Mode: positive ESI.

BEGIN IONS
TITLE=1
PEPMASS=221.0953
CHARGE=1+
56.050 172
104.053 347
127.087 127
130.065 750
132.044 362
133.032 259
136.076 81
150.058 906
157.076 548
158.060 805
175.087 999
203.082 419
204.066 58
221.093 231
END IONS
The ion is C8H17N2O3S+. This scan alone may not settle the call. RT = 1.1 min

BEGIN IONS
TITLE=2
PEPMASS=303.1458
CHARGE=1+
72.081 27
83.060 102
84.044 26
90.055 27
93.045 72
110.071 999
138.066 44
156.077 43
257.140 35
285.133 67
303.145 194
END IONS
[M+H]+ of C15H18N4O3; a weak lead is Histidinyl-Phenylalanine, NC(Cc1cnc[nH]1)C(=O)NC(Cc1ccccc1)C(=O)O or something close to it. Likely class: Carboxylic acids and derivatives. (p = 0.52). RT = 1.2 min.
Possible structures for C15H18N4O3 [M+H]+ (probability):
- Histidinyl-Phenylalanine, NC(Cc1cnc[nH]1)C(=O)NC(Cc1ccccc1)C(=O)O 0.34
- Phe-his, NC(Cc1ccccc1)C(=O)NC(Cc1cnc[nH]1)C(=O)O 0.05
- other 0.61
Assigned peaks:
- m/z 303.145 C15H19N4O3+ precursor
- m/z 156.077 C6H10N3O2+
- m/z 138.066 C6H8N3O+
- m/z 110.071 C5H8N3+
- m/z 93.045 C5H5N2+
- m/z 83.060 C4H7N2+

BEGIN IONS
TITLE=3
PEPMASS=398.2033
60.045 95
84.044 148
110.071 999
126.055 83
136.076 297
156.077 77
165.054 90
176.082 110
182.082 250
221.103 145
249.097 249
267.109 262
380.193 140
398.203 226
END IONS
Likely formula C17H27N5O6 ([M+H]+, ion C17H28N5O6+). Likely class: Polypeptides. (p = 0.95). RT = 1.3 min.
Possible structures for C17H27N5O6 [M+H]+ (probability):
- CCC(C)C(NC(=O)C(CCC(=O)O)NC(=O)C(N)Cc1cnc[nH]1)C(=O)O 0.08
- CC(C)CC(NC(=O)C(CCC(=O)O)NC(=O)C(N)Cc1cnc[nH]1)C(=O)O 0.06
- other 0.86
Assigned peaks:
- m/z 398.203 C17H28N5O6+ precursor
- m/z 380.193 C17H26N5O5+ loss of H2O
- m/z 267.109 C11H15N4O4+
- m/z 249.097 C11H13N4O3+
- m/z 221.103 C10H13N4O2+
- m/z 182.082 C9H12NO3+
- m/z 176.082 C9H10N3O+
- m/z 165.054 C9H9O3+
- m/z 156.077 C6H10N3O2+
- m/z 136.076 C8H10NO+
- m/z 126.055 C6H8NO2+
- m/z 110.071 C5H8N3+
- m/z 84.044 C4H6NO+
- m/z 60.045 C2H6NO+

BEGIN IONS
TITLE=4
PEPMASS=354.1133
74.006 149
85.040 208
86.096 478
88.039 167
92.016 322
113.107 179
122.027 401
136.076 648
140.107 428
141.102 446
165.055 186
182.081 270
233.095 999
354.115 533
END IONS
Low-mass fragments fit 140.107 C8H14NO+, 136.076 C8H10NO+, 113.107 C6H13N2+, 88.039 C3H6NO2+, 86.096 C5H12N+, 85.040 C3H5N2O+. Commonly read as 136.076 (tyrosine immonium), 86.096 (leucine or isoleucine immonium), though other structures fit. No confident formula. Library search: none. RT = 1.3 min

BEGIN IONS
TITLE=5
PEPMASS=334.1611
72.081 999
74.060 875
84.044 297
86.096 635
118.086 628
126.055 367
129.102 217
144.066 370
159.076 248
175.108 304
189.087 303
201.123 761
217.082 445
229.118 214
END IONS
Likely formula C13H23N3O7 ([M+H]+, ion C13H24N3O7+). This scan alone may not settle the call. (p = 0.93). RT = 1.3 min.
Possible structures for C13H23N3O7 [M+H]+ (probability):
- Ser-Glu-Val, CC(C)C(NC(=O)C(CCC(=O)O)NC(=O)C(N)CO)C(=O)O 0.10
- Glu-Val-Ser, CC(C)C(NC(=O)C(N)CCC(=O)O)C(=O)NC(CO)C(=O)O 0.03
- other 0.87
Assigned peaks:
- m/z 229.118 C10H17N2O4+
- m/z 217.082 C8H13N2O5+
- m/z 201.123 C9H17N2O3+
- m/z 189.087 C7H13N2O4+
- m/z 175.108 C7H15N2O3+
- m/z 159.076 C6H11N2O3+
- m/z 144.066 C6H10NO3+
- m/z 129.102 C6H13N2O+
- m/z 126.055 C6H8NO2+
- m/z 118.086 C5H12NO2+
- m/z 86.096 C5H12N+
- m/z 84.044 C4H6NO+
- m/z 74.060 C3H8NO+
- m/z 72.081 C4H10N+

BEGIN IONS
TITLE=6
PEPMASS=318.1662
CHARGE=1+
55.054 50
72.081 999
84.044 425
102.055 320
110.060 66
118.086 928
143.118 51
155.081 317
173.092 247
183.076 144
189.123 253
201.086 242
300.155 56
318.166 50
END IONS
[M+H]+ of C13H23N3O6; a weak lead is Glu-Ala-Val, CC(NC(=O)C(N)CCC(=O)O)C(=O)NC(C(=O)O)C(C)C or something close to it. (p = 0.54). RT = 1.4 min.
Possible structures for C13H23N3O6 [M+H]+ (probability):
- Glu-Ala-Val, CC(NC(=O)C(N)CCC(=O)O)C(=O)NC(C(=O)O)C(C)C 0.54
- other 0.46
Assigned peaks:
- m/z 318.166 C13H24N3O6+ precursor
- m/z 300.155 C13H22N3O5+ loss of H2O
- m/z 201.086 C8H13N2O4+
- m/z 189.123 C8H17N2O3+
- m/z 183.076 C8H11N2O3+
- m/z 173.092 C7H13N2O3+
- m/z 155.081 C7H11N2O2+
- m/z 143.118 C7H15N2O+
- m/z 118.086 C5H12NO2+
- m/z 110.060 C6H8NO+
- m/z 102.055 C4H8NO2+
- m/z 84.044 C4H6NO+
- m/z 72.081 C4H10N+
- m/z 55.054 C4H7+

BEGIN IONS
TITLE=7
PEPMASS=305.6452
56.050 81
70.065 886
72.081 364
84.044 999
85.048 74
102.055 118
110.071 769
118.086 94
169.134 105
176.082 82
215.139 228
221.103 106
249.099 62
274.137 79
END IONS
Low-mass fragments fit 102.055 C4H8NO2+, 84.044 C4H6NO+, 72.081 C4H10N+, 70.065 C4H8N+, 56.050 C3H6N+. Commonly read as 84.044 (glutamate or glutamine fragment), 70.065 (proline immonium), though other structures fit. No confident formula. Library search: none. RT = 1.4 min

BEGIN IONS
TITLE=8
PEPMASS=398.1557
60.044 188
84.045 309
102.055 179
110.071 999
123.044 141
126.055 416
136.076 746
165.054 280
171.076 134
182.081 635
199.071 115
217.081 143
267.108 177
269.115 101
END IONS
[M+H]+ of C17H23N3O8; a weak lead is Glu-Ser-Tyr, NC(CCC(=O)O)C(=O)NC(CO)C(=O)NC(Cc1ccc(O)cc1)C(=O)O or something close to it. (p = 0.50). RT = 1.5 min.
Possible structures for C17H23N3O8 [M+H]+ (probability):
- Glu-Ser-Tyr, NC(CCC(=O)O)C(=O)NC(CO)C(=O)NC(Cc1ccc(O)cc1)C(=O)O 0.50
- Ser-Glu-Tyr, NC(CO)C(=O)NC(CCC(=O)O)C(=O)NC(Cc1ccc(O)cc1)C(=O)O 0.03
- other 0.47
Assigned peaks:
- m/z 267.108 C10H19O8+
- m/z 217.081 C8H13N2O5+
- m/z 199.071 C8H11N2O4+
- m/z 182.081 C9H12NO3+
- m/z 171.076 C7H11N2O3+
- m/z 165.054 C9H9O3+
- m/z 136.076 C8H10NO+
- m/z 126.055 C6H8NO2+
- m/z 123.044 C7H7O2+
- m/z 110.071 C5H8N3+
- m/z 102.055 C4H8NO2+
- m/z 84.045 C4H6NO+
- m/z 60.044 C2H6NO+

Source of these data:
Organism or sample type: Homo sapiens
Acquired on: Q Exactive
Clinical group: cystic fibrosis
Treatment: before Trikafta
Dataset: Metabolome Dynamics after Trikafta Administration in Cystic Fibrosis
Keywords: Cystic fibrosis, TRIKAFTA
MassIVE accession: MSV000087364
